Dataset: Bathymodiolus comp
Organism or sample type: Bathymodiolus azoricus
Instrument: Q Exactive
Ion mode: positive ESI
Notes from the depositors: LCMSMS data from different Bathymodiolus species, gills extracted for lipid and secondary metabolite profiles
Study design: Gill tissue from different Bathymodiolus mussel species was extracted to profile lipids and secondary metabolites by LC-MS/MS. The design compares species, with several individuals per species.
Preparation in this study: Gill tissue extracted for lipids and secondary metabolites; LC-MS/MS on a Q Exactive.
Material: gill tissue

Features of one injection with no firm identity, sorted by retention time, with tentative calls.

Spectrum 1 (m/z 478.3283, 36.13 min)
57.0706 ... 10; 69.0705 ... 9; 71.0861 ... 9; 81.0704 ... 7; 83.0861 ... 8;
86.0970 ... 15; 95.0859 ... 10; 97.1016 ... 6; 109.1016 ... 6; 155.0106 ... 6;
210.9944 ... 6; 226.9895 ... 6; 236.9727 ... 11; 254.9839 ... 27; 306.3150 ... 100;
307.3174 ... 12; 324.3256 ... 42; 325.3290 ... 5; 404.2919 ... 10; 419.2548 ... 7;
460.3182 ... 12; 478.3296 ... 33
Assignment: A weak lead: LPE O-19:2, C24H48NO6P, [M+H]+.
Peak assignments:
- 57.0706: C4H9+
- 69.0705: C5H9+
- 71.0861: C5H11+
- 81.0704: C6H9+
- 83.0861: C6H11+
- 86.0970: C5H12N+
- 95.0859: C7H11+
- 97.1016: C7H13+
- 109.1016: C8H13+
- 155.0106: C3H8O5P+
- 306.3150: C21H40N+
- 324.3256: C21H42NO+
- 404.2919: C21H43NO4P+ loss of C3H6O2
- 460.3182: C24H47NO5P+ loss of H2O
- 478.3296: precursor

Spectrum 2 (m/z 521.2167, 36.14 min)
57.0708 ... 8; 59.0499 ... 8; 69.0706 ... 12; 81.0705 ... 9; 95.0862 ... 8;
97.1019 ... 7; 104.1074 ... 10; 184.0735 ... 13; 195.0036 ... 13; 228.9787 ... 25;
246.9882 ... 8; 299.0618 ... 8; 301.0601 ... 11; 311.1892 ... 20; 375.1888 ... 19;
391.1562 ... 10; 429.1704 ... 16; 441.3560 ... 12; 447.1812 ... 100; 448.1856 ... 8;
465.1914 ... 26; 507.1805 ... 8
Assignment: Fragments with one fitting formula: 104.1074 C5H14NO+, 97.1019 C7H13+, 95.0862 C7H11+, 81.0705 C6H9+, 69.0706 C5H9+, 59.0499 C3H7O+.

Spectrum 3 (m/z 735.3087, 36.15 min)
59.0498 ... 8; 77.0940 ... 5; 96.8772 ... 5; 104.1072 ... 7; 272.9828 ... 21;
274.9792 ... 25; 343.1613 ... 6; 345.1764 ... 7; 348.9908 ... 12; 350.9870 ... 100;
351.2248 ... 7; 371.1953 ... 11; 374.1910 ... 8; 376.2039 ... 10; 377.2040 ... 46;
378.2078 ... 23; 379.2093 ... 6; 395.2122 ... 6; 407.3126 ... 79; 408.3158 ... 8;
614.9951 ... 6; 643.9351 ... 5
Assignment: Fragments with one fitting formula: 104.1072 C5H14NO+, 59.0498 C3H7O+.

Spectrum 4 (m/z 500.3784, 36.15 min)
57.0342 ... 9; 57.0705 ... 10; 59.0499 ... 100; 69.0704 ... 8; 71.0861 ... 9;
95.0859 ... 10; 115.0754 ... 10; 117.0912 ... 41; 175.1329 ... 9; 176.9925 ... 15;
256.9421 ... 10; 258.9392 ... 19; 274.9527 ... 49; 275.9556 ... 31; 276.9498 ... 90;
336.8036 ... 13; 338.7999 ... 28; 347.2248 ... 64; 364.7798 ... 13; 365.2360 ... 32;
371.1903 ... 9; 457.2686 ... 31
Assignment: Likely PPG (8), CC(O)COC(C)COC(C)COC(C)COC(C)COC(C)COC(C)COC(C)CO (C24H50O9, [M+NH4]+). Some main peaks are unassigned, so the spectrum may be mixed.

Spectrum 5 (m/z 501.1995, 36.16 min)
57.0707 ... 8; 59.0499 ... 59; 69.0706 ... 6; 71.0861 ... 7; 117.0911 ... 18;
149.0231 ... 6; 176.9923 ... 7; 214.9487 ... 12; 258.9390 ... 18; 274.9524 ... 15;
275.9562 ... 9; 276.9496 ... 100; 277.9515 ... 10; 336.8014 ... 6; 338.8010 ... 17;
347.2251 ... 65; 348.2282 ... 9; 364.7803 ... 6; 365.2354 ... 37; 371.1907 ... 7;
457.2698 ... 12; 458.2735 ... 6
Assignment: Best ion formula, uncertain: C20H37O12S+.
Peak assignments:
- 57.0707: C4H9+
- 59.0499: C3H7O+
- 69.0706: C5H9+
- 71.0861: C5H11+
- 117.0911: C6H13O2+
- 149.0231: C8H5O3+
- 258.9390: C4H3O11S+
- 276.9496: C4H5O12S+

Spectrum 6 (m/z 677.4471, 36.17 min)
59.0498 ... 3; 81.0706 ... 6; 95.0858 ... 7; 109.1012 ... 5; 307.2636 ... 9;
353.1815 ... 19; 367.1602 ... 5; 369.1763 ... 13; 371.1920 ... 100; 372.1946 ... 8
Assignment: Candidate ion formulas, none certain: C35H65O12+, score 0.66. Top candidate: [M+H]+ of C35H64O12. Assuming C35H65O12+: main product ions: 371.1920 C15H31O10+, 369.1763 C15H29O10+, 367.1602 C15H27O10+, 353.1815 C15H29O9+, 307.2636 C20H35O2+, 109.1012 C8H13+, 95.0858 C7H11+, 81.0706 C6H9+.

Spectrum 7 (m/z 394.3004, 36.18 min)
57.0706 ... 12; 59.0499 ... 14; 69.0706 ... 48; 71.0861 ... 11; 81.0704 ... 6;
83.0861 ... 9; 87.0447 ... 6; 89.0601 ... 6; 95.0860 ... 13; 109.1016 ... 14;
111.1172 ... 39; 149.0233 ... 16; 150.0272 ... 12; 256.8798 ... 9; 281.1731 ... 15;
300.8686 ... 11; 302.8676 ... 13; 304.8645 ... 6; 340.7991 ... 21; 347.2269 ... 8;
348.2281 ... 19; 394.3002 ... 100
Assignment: Best ion formula, uncertain: C22H42NaO4+. What was isolated is the M+1 isotope of that ion.

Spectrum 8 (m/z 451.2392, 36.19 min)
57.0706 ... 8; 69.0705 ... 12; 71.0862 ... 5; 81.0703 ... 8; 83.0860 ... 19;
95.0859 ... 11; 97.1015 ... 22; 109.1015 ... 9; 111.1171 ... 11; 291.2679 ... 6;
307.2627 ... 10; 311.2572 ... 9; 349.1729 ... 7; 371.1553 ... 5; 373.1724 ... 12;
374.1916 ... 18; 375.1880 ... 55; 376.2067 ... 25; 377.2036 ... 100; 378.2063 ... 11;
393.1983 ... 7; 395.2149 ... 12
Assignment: Fragments with one fitting formula: 111.1171 C8H15+, 109.1015 C8H13+, 97.1015 C7H13+, 95.0859 C7H11+, 83.0860 C6H11+, 81.0703 C6H9+, 69.0705 C5H9+, 57.0706 C4H9+.

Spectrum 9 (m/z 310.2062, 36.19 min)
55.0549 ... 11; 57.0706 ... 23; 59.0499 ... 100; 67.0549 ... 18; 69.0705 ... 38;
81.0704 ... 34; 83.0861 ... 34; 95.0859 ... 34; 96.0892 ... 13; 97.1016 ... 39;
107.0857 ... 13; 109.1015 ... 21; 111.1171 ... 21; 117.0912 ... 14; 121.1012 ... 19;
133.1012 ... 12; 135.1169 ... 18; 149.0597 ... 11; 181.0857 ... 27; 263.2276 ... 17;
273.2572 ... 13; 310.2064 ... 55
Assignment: Fragments with one fitting formula: 135.1169 C10H15+, 133.1012 C10H13+, 121.1012 C9H13+, 117.0912 C6H13O2+, 111.1171 C8H15+, 109.1015 C8H13+, 107.0857 C8H11+, 97.1016 C7H13+, 95.0859 C7H11+, 83.0861 C6H11+, 81.0704 C6H9+, 69.0705 C5H9+, 67.0549 C5H7+, 59.0499 C3H7O+, 57.0706 C4H9+, 55.0549 C4H7+.

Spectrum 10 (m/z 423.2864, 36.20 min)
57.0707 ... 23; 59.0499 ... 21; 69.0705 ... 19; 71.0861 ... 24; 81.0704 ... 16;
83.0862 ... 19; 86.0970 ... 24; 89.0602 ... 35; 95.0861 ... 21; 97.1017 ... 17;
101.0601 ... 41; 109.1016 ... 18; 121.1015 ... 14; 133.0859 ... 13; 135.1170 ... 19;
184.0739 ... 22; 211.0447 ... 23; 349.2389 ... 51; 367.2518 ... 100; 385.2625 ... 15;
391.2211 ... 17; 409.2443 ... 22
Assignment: Fragments with one fitting formula: 135.1170 C10H15+, 121.1015 C9H13+, 109.1016 C8H13+, 101.0601 C5H9O2+, 97.1017 C7H13+, 95.0861 C7H11+, 89.0602 C4H9O2+, 86.0970 C5H12N+, 83.0862 C6H11+, 81.0704 C6H9+, 71.0861 C5H11+, 69.0705 C5H9+, 59.0499 C3H7O+, 57.0707 C4H9+. Possible markers: 89.0602 (polyethylene glycol unit).

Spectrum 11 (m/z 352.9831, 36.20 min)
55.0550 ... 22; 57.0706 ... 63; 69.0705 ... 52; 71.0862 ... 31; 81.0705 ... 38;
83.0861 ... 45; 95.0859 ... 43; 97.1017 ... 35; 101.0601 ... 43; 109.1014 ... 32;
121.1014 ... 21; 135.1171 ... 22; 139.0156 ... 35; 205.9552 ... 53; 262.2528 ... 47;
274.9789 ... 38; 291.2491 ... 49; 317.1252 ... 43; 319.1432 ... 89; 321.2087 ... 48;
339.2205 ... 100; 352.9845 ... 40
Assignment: Fragments with one fitting formula: 135.1171 C10H15+, 121.1014 C9H13+, 109.1014 C8H13+, 101.0601 C5H9O2+, 97.1017 C7H13+, 95.0859 C7H11+, 83.0861 C6H11+, 81.0705 C6H9+, 71.0862 C5H11+, 69.0705 C5H9+, 57.0706 C4H9+, 55.0550 C4H7+.

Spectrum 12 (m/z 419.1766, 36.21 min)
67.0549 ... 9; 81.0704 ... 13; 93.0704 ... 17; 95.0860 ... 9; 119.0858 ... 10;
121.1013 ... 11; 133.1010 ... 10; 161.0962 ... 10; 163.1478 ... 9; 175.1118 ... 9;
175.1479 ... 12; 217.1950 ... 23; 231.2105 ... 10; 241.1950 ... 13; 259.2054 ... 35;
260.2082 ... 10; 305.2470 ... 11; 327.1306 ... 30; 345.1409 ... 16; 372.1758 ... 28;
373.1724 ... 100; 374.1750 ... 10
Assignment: Losses from the precursor: CH2O2 to 373.1724. Fragments with one fitting formula: 133.1010 C10H13+, 121.1013 C9H13+, 119.0858 C9H11+, 95.0860 C7H11+, 93.0704 C7H9+, 81.0704 C6H9+, 67.0549 C5H7+.

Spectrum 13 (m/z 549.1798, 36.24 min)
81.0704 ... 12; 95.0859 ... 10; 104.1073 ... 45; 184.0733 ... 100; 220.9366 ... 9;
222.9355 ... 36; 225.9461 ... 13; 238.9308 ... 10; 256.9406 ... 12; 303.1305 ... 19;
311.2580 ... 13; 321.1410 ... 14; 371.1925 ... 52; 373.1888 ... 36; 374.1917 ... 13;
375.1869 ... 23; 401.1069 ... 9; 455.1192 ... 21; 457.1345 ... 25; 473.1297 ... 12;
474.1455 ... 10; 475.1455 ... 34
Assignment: Fragments with one fitting formula: 104.1073 C5H14NO+, 95.0859 C7H11+, 81.0704 C6H9+. Possible markers: 104.1073 (choline).

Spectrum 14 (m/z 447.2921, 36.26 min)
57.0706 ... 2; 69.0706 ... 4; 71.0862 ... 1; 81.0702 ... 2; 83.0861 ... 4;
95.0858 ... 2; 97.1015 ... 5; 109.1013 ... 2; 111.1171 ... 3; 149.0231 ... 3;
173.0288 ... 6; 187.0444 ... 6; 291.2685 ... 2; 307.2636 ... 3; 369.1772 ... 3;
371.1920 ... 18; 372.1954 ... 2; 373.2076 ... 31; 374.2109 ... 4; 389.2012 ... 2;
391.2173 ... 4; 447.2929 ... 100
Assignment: Ion formula C21H44NaO8+; adduct and structure open. Another ion of the same compound would help confirm this.

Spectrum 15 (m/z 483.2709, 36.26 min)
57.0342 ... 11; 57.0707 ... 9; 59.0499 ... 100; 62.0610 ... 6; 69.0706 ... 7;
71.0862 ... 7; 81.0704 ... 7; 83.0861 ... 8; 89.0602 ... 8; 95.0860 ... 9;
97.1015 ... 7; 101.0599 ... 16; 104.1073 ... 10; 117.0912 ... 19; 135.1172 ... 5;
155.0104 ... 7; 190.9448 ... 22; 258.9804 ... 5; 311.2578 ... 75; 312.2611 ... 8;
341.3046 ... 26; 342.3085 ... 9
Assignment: C22H44O9P+; most likely C22H43O9P as [M+H]+. No structure assigned. Class: Glycerophospholipids.
Peak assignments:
- 57.0342: C3H5O+
- 57.0707: C4H9+
- 59.0499: C3H7O+
- 69.0706: C5H9+
- 71.0862: C5H11+
- 81.0704: C6H9+
- 83.0861: C6H11+
- 89.0602: C4H9O2+
- 95.0860: C7H11+
- 97.1015: C7H13+
- 101.0599: C5H9O2+
- 117.0912: C6H13O2+
- 135.1172: C10H15+
- 155.0104: C3H8O5P+
- 311.2578: C19H35O3+
- 341.3046: C21H41O3+

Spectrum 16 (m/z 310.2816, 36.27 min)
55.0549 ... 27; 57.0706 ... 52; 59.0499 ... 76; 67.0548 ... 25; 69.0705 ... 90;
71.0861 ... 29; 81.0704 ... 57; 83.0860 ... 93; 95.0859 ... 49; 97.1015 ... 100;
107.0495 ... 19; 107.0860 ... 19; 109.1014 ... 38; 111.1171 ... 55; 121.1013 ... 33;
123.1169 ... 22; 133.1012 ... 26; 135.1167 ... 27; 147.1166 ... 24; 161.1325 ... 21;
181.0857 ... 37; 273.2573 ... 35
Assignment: Best ion formula, uncertain: C20H37O2+. What was isolated is the M+1 isotope of that ion.

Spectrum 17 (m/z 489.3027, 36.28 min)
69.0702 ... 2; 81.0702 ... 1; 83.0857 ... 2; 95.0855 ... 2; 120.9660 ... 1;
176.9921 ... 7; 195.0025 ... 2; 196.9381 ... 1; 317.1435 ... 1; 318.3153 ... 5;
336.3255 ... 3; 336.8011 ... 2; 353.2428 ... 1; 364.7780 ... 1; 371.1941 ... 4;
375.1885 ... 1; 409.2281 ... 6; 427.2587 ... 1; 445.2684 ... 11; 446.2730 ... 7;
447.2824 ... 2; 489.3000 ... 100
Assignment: Fragments with one fitting formula: 95.0855 C7H11+, 83.0857 C6H11+, 81.0702 C6H9+, 69.0702 C5H9+.

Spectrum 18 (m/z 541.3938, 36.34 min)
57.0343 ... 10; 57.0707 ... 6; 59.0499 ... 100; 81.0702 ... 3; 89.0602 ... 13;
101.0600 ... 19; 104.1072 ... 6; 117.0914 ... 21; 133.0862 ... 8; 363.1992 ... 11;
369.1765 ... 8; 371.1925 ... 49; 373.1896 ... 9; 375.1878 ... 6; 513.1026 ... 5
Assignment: Tentatively PPG (9), CC(O)COC(C)COC(C)COC(C)COC(C)COC(C)COC(C)COC(C)COC(C)CO (C27H56O10, [M+H]+). Class: Organooxygen compounds.
Peak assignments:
- 57.0343: C3H5O+
- 57.0707: C4H9+
- 59.0499: C3H7O+
- 89.0602: C4H9O2+
- 101.0600: C5H9O2+
- 117.0914: C6H13O2+
- 133.0862: C6H13O3+
- 371.1925: C15H31O10+
Ranked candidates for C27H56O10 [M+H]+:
- PPG (9), CC(O)COC(C)COC(C)COC(C)COC(C)COC(C)COC(C)COC(C)COC(C)CO 0.52
- something else 0.48

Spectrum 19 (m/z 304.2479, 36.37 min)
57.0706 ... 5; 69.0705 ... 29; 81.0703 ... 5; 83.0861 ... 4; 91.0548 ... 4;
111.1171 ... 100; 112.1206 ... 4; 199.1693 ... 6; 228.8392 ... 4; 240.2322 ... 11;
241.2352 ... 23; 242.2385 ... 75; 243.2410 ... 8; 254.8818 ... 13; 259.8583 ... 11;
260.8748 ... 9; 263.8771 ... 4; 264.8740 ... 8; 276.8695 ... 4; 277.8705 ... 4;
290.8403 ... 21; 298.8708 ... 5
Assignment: Tentatively 2,2,4-Trimethyl-1,3-pentadienol diisobutyrate, CC(C)C(=O)OCC(C)(C)C(OC(=O)C(C)C)C(C)C (C16H30O4, [M+NH4]+).

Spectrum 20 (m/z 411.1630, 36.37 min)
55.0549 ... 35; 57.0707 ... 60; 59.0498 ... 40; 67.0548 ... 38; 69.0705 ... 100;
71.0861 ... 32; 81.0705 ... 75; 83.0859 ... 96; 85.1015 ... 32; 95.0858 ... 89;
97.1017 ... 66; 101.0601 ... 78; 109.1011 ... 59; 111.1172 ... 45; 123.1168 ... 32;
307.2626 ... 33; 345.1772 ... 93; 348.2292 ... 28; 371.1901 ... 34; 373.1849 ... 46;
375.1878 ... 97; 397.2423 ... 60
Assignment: Losses from the precursor: HCl to 375.1878. Fragments with one fitting formula: 123.1168 C9H15+, 111.1172 C8H15+, 109.1011 C8H13+, 101.0601 C5H9O2+, 97.1017 C7H13+, 95.0858 C7H11+, 85.1015 C6H13+, 83.0859 C6H11+, 81.0705 C6H9+, 71.0861 C5H11+, 69.0705 C5H9+, 67.0548 C5H7+, 59.0498 C3H7O+, 57.0707 C4H9+, 55.0549 C4H7+.

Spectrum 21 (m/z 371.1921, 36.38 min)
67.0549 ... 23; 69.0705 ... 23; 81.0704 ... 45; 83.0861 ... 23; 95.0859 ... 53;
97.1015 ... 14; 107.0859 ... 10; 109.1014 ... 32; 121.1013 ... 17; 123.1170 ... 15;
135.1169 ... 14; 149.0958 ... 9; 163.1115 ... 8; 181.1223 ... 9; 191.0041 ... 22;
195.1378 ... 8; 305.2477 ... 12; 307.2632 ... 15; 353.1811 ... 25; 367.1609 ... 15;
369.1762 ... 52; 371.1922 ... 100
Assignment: Candidate ion formulas, none certain: C15H31O10+, score 0.54. Top candidate: [M+H]+ of C15H30O10. Assuming C15H31O10+: assigned ions: 353.1811 C15H29O9+, 195.1378 C12H19O2+, 191.0041 C2H7O10+, 181.1223 C11H17O2+, 163.1115 C11H15O+, 149.0958 C10H13O+, 135.1169 C10H15+, 123.1170 C9H15+, 121.1013 C9H13+, 109.1014 C8H13+, 107.0859 C8H11+, 97.1015 C7H13+, 95.0859 C7H11+, 83.0861 C6H11+, 81.0704 C6H9+, 69.0705 C5H9+, 67.0549 C5H7+.

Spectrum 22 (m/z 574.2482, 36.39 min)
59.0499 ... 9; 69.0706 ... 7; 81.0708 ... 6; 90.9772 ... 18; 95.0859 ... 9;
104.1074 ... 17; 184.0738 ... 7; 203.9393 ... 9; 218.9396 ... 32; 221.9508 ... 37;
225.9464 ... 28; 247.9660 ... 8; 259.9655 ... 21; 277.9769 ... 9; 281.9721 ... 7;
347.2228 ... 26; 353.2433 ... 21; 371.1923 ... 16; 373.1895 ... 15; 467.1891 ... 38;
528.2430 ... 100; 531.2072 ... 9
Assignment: Losses from the precursor: CH2O2 to 528.2430. Fragments with one fitting formula: 104.1074 C5H14NO+, 95.0859 C7H11+, 81.0708 C6H9+, 69.0706 C5H9+, 59.0499 C3H7O+. Possible markers: 104.1074 (choline).
